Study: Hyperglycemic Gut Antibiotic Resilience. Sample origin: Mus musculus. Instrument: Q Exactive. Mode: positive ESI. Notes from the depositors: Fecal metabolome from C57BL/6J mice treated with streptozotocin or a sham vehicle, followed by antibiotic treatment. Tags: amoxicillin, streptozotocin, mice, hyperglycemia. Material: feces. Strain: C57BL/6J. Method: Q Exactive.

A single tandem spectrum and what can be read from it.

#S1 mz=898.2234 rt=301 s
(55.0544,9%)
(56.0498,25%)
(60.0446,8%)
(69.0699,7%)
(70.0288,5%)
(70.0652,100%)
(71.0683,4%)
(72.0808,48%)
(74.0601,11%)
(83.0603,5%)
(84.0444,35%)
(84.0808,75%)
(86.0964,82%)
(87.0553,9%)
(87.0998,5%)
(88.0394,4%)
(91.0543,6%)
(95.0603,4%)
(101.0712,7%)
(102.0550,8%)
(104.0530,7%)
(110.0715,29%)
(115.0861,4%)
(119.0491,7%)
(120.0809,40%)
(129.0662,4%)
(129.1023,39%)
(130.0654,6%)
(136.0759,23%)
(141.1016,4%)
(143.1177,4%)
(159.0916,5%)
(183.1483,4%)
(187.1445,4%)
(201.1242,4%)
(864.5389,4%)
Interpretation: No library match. No confident formula. Small ions: 159.0916 C10H11N2+, 130.0654 C9H8N+, 102.0550 C4H8NO2+, 101.0712 C4H9N2O+, 91.0543 C7H7+, 87.0553 C3H7N2O+, 86.0964 C5H12N+, 84.0808 C5H10N+, 84.0444 C4H6NO+, 74.0601 C3H8NO+, 72.0808 C4H10N+, 70.0652 C4H8N+, 70.0288 C3H4NO+, 69.0699 C5H9+, 60.0446 C2H6NO+, 56.0498 C3H6N+, 55.0544 C4H7+. Often a marker: 86.0964 (leucine or isoleucine immonium), 84.0808 (lysine or pipecolate immonium), 84.0444 (glutamate or glutamine fragment); isomers are possible.
